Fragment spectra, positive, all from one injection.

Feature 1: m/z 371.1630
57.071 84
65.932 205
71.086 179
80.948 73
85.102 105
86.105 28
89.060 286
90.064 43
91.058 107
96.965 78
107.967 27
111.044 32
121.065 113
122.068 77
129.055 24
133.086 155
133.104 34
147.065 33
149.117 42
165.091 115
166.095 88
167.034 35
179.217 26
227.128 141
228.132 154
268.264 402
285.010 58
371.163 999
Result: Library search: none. Formula: undetermined. Small ions: 149.117 C7H17O3+, 133.086 C6H13O3+, 129.055 C6H9O3+, 121.065 C8H9O+, 111.044 C6H7O2+, 89.060 C4H9O2+, 85.102 C6H13+, 71.086 C5H11+, 57.071 C4H9+. Commonly read as 133.086 (polyethylene glycol unit), 89.060 (polyethylene glycol unit), though other structures fit. The spectrum may be mixed. Retention 2.6 min. CE 27.5.

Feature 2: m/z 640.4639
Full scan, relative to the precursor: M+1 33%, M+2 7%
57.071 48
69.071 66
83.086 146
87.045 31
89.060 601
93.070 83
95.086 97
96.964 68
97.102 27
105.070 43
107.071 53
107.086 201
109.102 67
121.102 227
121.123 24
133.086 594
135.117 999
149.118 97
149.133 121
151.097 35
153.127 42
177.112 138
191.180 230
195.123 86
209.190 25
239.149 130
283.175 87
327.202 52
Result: Ion formula probably C32H66NO11+. This spectrum alone may not be enough to confirm it. Retention 2.7 min. CE 27.5.
Annotated peaks: 327.202 C14H31O8+; 283.175 C12H27O7+; 239.149 C10H23O6+; 195.123 C8H19O5+; 191.180 C14H23+; 177.112 C8H17O4+; 153.127 C10H17O+; 149.133 C11H17+; 149.118 C7H17O3+; 133.086 C6H13O3+; 109.102 C8H13+; 107.086 C8H11+; 107.071 C4H11O3+; 105.070 C8H9+; 95.086 C7H11+; 93.070 C7H9+; 89.060 C4H9O2+; 83.086 C6H11+; 69.071 C5H9+; 57.071 C4H9+

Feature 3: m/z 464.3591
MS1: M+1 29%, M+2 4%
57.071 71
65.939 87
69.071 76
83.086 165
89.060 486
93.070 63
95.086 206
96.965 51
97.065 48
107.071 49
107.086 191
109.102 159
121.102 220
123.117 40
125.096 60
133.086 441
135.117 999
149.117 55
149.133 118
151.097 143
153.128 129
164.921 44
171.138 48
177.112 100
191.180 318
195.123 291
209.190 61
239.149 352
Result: Ion formula probably C24H50NO7+. This spectrum alone may not be enough to confirm it. Retention 2.7 min. CE 27.5.
Structure candidates for C24H46O7 [M+NH4]+, most likely first: Tetraethylene glycol di(2-ethylhexanoate), CCCCC(CC)C(=O)OCCOCCOCCOCCOC(=O)C(CC)CCCC: 0.48; 2-[2-[2-(2-octanoyloxyethoxy)ethoxy]ethoxy]ethyl octanoate, CCCCCCCC(=O)OCCOCCOCCOCCOC(=O)CCCCCCC: 0.03; other: 0.49
Annotated peaks: 239.149 C10H23O6+; 209.190 C14H25O+; 195.123 C8H19O5+; 191.180 C14H23+; 171.138 C10H19O2+; 153.128 C10H17O+; 151.097 C6H15O4+; 149.133 C11H17+; 149.117 C7H17O3+; 125.096 C8H13O+; 109.102 C8H13+; 107.086 C8H11+; 107.071 C4H11O3+; 97.065 C6H9O+; 95.086 C7H11+; 93.070 C7H9+; 83.086 C6H11+; 69.071 C5H9+; 57.071 C4H9+

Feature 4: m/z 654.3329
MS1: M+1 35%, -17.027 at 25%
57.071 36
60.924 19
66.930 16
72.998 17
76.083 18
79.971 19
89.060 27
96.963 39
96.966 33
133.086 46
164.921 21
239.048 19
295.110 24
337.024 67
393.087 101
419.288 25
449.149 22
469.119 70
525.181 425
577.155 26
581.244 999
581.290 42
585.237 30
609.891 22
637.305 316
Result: Ion formula probably C33H54NO8P2+. Retention 2.8 min. CE 27.5.
Structure candidates for C33H50O8P2 [M+NH4]+, most likely first: CC(C)(C)c1ccc(OP2(=O)OCC3(CO2)COP(=O)(Oc2ccc(C(C)(C)C)cc2C(C)(C)C)OC3)c(C(C)(C)C)c1: 0.29; other: 0.71
Annotated peaks: 581.244 C29H43O8P2+ (loss of C4H11N); 525.181 C25H35O8P2+; 469.119 C21H27O8P2+; 393.087 C15H23O8P2+

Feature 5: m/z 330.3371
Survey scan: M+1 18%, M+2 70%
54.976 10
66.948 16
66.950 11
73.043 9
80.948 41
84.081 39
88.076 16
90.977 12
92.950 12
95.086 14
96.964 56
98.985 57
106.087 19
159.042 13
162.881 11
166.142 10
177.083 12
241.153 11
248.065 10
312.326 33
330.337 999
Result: Ion formula probably C20H44NO2+. Retention 2.8 min. CE 27.5.

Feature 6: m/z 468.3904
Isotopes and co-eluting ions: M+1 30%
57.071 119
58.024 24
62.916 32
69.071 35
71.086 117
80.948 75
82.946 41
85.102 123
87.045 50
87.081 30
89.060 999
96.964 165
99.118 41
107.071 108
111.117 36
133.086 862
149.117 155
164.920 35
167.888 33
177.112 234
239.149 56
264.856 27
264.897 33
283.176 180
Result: C24H54NO7+; most likely C24H50O7 as [M+NH4]+. No structure assigned. Retention 2.8 min. CE 27.5.
Structure candidates for C24H50O7 [M+NH4]+, most likely first: Hexaethylene glycol monododecyl ether, CCCCCCCCCCCCOCCOCCOCCOCCOCCOCCO: 0.36; other: 0.64
Annotated peaks: 283.176 C12H27O7+; 239.149 C10H23O6+; 149.117 C7H17O3+; 107.071 C4H11O3+; 99.118 C7H15+; 87.045 C4H7O2+; 85.102 C6H13+; 71.086 C5H11+; 57.071 C4H9+

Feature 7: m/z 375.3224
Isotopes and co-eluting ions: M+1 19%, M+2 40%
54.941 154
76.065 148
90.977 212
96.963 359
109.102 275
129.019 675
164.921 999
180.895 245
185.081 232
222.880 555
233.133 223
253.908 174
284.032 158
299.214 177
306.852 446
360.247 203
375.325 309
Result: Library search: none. Formula: undetermined. Small ions: 129.019 C5H5O4+, 109.102 C8H13+. Retention 2.8 min. CE 27.5.

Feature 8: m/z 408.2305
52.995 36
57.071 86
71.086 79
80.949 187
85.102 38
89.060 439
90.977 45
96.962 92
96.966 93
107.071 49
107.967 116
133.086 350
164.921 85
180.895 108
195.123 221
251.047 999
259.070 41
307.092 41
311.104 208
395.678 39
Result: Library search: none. Formula: undetermined. Small ions: 133.086 C6H13O3+, 89.060 C4H9O2+, 71.086 C5H11+. Commonly read as 133.086 (polyethylene glycol unit), 89.060 (polyethylene glycol unit), though other structures fit. The spectrum may be mixed. Retention 2.8 min. CE 27.5.

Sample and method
Source: Homo sapiens
Instrument: Thermo Q Exactive Orbitrap
Material: adipose tissue
Extract: hexane phase (neutral lipids)
Clinical group: healthy
Run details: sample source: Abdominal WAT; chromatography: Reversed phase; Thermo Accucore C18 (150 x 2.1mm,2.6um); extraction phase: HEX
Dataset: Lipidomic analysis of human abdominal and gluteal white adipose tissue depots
